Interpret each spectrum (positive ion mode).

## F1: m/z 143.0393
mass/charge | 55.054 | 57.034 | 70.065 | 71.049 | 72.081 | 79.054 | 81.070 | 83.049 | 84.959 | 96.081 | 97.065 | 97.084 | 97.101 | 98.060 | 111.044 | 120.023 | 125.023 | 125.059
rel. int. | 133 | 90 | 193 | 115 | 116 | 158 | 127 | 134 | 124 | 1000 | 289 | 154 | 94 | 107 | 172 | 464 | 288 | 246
By mass alone: 98.060 C5H8NO+, 97.065 C6H9O+, 83.049 C5H7O+, 81.070 C6H9+, 79.054 C6H7+, 71.049 C4H7O+, 70.065 C4H8N+. Retention time: 0.9 min.

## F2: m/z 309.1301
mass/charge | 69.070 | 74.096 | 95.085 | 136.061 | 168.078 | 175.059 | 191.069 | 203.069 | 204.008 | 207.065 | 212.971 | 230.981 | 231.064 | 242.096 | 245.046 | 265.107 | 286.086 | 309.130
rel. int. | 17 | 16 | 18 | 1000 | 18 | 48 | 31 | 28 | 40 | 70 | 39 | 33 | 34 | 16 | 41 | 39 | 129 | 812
Best ion formula, uncertain: C14H22NaO6+. Another ion of the same compound would help confirm this. Some main peaks are unassigned, so the spectrum may be mixed. Retention time: 0.9 min.

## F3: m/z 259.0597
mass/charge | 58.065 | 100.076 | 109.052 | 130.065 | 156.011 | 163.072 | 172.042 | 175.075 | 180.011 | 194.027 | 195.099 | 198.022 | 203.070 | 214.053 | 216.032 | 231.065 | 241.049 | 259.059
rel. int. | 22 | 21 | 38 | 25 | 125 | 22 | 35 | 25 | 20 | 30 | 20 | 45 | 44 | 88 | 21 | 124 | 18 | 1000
Best ion formula, uncertain: C14H11O5+. Retention time: 0.9 min.

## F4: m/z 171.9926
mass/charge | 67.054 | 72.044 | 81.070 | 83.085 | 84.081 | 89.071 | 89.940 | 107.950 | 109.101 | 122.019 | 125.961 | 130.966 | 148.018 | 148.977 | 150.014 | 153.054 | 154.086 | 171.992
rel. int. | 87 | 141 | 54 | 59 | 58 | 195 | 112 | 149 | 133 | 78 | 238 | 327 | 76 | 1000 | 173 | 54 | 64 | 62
Likely inorganic or metal-containing ion. Retention time: 0.9 min.

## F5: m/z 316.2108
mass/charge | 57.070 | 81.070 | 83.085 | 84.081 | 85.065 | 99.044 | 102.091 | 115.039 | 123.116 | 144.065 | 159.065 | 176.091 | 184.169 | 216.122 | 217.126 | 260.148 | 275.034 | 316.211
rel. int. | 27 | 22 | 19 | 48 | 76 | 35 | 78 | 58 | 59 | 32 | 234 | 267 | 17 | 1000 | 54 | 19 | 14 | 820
[M+H]+ of C16H29NO5; best candidate, uncertain: COC(=O)CCC(=O)OCCN1C(C)(C)CC(O)CC1(C)C. Retention time: 0.9 min.
Assigned peaks: 84.081 = C5H10N+; 85.065 = C5H9O+; 102.091 = C5H12NO+; 115.039 = C5H7O3+; 159.065 = C7H11O4+; 176.091 = C7H14NO4+; 216.122 = C10H18NO4+; 316.211 = C16H30NO5+ precursor
Candidates for C16H29NO5 [M+H]+, with the chance of each: COC(=O)CCC(=O)OCCN1C(C)(C)CC(O)CC1(C)C: 0.66; C=C(CC(=O)OC)OOCCN1C(C)(C)CC(O)CC1(C)C: 0.06; COC(=O)CCC(=O)OCCN1C(C)(C)CCC(O)C1(C)C: 0.03; other: 0.25

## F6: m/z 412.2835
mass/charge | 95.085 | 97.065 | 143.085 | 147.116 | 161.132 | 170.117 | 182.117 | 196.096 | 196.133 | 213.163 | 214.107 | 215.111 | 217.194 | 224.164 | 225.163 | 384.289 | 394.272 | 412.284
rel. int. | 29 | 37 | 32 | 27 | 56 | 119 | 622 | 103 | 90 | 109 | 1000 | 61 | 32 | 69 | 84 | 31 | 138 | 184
The ion is C26H38NO3+. Likely class: Prenol lipids. Retention time: 0.9 min.
Assigned peaks: 161.132 = C12H17+; 170.117 = C9H16NO2+; 182.117 = C10H16NO2+; 196.096 = C10H14NO3+; 196.133 = C11H18NO2+; 213.163 = C16H21+; 224.164 = C13H22NO2+; 225.163 = C17H21+; 394.272 = C26H36NO2+ loss of H2O; 412.284 = C26H38NO3+ precursor

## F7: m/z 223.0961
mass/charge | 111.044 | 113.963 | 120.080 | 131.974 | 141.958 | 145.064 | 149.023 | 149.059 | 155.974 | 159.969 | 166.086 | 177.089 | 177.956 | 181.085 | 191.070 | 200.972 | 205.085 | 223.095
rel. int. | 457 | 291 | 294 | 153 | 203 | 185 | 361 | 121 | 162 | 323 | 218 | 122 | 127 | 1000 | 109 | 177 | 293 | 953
Losses from the precursor: H2O to 205.085, CH4O to 191.070, C2H2O to 181.085. Tentative formulas, best first: C12H15O4+ (49% of fragment height). If right, neutral C12H14O4, [M+H]+. Under C12H15O4+: fragments: 205.085 C12H13O3+, 191.070 C11H11O3+, 181.085 C10H13O3+, 149.059 C9H9O2+, 149.023 C8H5O3+, 145.064 C10H9O+, 111.044 C6H7O2+. Retention time: 0.9 min.

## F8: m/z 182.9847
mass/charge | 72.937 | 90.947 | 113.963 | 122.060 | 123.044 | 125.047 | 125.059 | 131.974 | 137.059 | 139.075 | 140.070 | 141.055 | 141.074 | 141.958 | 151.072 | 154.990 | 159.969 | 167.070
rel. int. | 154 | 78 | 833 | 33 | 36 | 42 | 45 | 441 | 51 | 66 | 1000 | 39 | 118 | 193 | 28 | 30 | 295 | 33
Reads as iron adduct ion (FeC5H7N2O2+). A better scan would help confirm this. Retention time: 1.0 min.

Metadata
Organism: Alternaria
MS platform: Q Exactive
Material: fungal culture extract
Method: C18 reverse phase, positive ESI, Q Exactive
Extract: ethyl acetate
Time: 3 weeks
Title: Chemical and Genetic Fungal Diversity
